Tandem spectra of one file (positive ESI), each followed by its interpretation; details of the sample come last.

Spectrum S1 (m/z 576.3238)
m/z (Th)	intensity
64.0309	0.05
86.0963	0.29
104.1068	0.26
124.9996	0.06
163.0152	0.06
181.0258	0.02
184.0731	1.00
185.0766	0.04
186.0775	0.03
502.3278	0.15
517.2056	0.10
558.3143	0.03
By mass alone: 104.1068 C5H14NO+, 86.0963 C5H12N+. Often a marker: 104.1068 (choline); isomers are possible. Elutes at 13.8 min.

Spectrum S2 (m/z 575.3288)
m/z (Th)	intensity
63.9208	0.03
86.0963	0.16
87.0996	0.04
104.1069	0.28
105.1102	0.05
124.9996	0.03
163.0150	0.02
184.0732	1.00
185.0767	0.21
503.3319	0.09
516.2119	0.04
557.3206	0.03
Tentative composition C26H54ClNO8P+. The selected precursor is its M+1 isotope peak. (p = 0.78). Elutes at 13.8 min.

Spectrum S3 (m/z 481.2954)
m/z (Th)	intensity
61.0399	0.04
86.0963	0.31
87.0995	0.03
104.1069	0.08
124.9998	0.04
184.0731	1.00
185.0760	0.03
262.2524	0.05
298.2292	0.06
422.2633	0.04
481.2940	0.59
By mass alone: 104.1069 C5H14NO+, 86.0963 C5H12N+. Elutes at 13.8 min.

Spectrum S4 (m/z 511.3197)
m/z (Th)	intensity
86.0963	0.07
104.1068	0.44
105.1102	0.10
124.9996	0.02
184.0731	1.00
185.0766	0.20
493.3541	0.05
Tentative composition C24H49NO8P+. The selected precursor is its M+1 isotope peak. (p = 0.55). Elutes at 13.8 min.

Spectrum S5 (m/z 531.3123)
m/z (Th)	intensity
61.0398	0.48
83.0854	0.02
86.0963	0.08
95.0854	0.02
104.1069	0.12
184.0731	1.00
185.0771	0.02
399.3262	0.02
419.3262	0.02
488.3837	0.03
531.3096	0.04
By mass alone: 104.1069 C5H14NO+, 86.0963 C5H12N+. Elutes at 13.8 min.

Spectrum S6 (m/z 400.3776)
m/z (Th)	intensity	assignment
184.0732	0.11
311.2939	1.00	C20H39O2+ (C4H11NO lost)
400.3785	0.52	C24H50NO3+ (precursor)
Likely formula C24H50NO3 ([M]+, ion C24H50NO3+). (p = 0.83). Elutes at 13.9 min.
Chance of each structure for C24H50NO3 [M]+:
- 2-hydroxyethyl-dimethyl-(2-octadecanoyloxyethyl)azanium, CCCCCCCCCCCCCCCCCC(=O)OCC[N+](C)(C)CCO (0.49)
- something else (0.51)

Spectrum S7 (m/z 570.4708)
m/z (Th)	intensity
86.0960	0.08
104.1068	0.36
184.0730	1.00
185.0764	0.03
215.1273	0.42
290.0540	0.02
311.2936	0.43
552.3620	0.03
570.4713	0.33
By mass alone: 104.1068 C5H14NO+, 86.0960 C5H12N+. Often a marker: 104.1068 (choline); isomers are possible. Elutes at 13.9 min.

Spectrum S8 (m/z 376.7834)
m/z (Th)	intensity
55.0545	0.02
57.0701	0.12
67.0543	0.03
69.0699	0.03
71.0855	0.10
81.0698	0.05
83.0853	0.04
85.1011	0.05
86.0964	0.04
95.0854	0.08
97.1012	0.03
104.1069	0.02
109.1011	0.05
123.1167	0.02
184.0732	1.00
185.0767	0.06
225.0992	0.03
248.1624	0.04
By mass alone: 95.0854 C7H11+, 71.0855 C5H11+, 57.0701 C4H9+. Elutes at 13.9 min.

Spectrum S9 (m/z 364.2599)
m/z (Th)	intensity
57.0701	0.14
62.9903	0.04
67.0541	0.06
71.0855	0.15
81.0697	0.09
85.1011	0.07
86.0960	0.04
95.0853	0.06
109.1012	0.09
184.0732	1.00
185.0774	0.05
Tentative formulas, best first: C18H39NO4P+ (score 0.28, explains 89%). By mass alone: 109.1012 C8H13+, 95.0853 C7H11+, 85.1011 C6H13+, 81.0697 C6H9+, 71.0855 C5H11+, 67.0541 C5H7+, 57.0701 C4H9+. Elutes at 13.9 min.

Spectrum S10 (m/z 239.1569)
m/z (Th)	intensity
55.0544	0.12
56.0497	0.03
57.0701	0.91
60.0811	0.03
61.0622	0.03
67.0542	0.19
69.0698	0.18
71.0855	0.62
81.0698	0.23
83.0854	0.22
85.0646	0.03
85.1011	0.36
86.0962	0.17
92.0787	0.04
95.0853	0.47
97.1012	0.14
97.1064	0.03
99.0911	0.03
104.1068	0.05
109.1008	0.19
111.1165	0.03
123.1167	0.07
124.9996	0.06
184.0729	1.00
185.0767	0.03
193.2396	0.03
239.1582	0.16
By mass alone: 123.1167 C9H15+, 109.1008 C8H13+, 97.1012 C7H13+, 95.0853 C7H11+, 86.0962 C5H12N+, 85.1011 C6H13+, 83.0854 C6H11+, 81.0698 C6H9+, 71.0855 C5H11+, 69.0698 C5H9+, 67.0542 C5H7+, 57.0701 C4H9+, 55.0544 C4H7+. Elutes at 14.0 min.

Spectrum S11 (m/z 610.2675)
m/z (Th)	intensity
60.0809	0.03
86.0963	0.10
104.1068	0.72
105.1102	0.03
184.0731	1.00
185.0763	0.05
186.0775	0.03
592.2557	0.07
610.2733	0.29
By mass alone: 104.1068 C5H14NO+, 86.0963 C5H12N+. Often a marker: 104.1068 (choline); isomers are possible. Elutes at 14.0 min.

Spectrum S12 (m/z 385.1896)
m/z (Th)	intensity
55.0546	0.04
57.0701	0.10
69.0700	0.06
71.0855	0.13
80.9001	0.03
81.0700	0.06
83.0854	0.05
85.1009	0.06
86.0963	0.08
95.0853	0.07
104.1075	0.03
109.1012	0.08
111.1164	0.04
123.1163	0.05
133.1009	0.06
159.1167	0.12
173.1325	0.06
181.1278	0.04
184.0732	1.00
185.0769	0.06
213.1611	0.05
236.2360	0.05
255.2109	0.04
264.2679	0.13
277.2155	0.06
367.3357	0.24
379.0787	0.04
Tentative formulas, best first: C17H29N4O4S+ (score 0.08, explains 75%). By mass alone: 173.1325 C13H17+, 159.1167 C12H15+, 133.1009 C10H13+, 109.1012 C8H13+, 95.0853 C7H11+, 86.0963 C5H12N+, 85.1009 C6H13+, 83.0854 C6H11+, 81.0700 C6H9+, 71.0855 C5H11+, 69.0700 C5H9+, 57.0701 C4H9+. Elutes at 14.1 min.

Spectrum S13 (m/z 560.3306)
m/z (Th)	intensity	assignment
86.0963	0.12	C5H12N+
104.1068	1.00	C5H14NO+
146.9815	0.05	C2H5NaO4P+
184.0732	0.10
377.2656	0.13	C21H38NaO4+
501.2576	0.76	C23H43NaO8P+ (C3H9N lost)
Probably LPC 18:1;O, C26H52NO8P, as [M+Na]+. (p = 0.88). Elutes at 14.3 min.

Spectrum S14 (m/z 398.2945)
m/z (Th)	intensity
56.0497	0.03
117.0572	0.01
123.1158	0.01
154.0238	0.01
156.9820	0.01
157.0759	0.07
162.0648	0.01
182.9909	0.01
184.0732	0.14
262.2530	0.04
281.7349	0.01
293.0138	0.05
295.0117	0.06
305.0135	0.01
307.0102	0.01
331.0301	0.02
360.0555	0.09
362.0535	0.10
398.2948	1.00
By mass alone: 157.0759 C10H9N2+, 56.0497 C3H6N+. Elutes at 14.6 min.

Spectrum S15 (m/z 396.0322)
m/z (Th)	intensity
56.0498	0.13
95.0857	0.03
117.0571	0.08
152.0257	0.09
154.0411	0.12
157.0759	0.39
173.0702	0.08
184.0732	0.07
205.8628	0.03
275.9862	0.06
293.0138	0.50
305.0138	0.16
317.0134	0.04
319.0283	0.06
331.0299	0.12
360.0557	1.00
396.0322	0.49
Mass differences fit HCl to 360.0557. By mass alone: 157.0759 C10H9N2+, 56.0498 C3H6N+. Elutes at 14.6 min.

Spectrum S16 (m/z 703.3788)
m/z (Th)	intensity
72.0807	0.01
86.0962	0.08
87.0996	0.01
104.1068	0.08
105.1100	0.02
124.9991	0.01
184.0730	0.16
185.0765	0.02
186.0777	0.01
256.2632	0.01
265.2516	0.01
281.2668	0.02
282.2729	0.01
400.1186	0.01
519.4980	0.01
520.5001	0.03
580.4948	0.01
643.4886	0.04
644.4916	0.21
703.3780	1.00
By mass alone: 104.1068 C5H14NO+, 86.0962 C5H12N+, 72.0807 C4H10N+. Often a marker: 104.1068 (choline); isomers are possible. Elutes at 14.8 min.

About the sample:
Sample origin: Homo sapiens
Method: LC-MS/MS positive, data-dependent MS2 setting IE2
Material: serum (reference material SRM 971)
Study: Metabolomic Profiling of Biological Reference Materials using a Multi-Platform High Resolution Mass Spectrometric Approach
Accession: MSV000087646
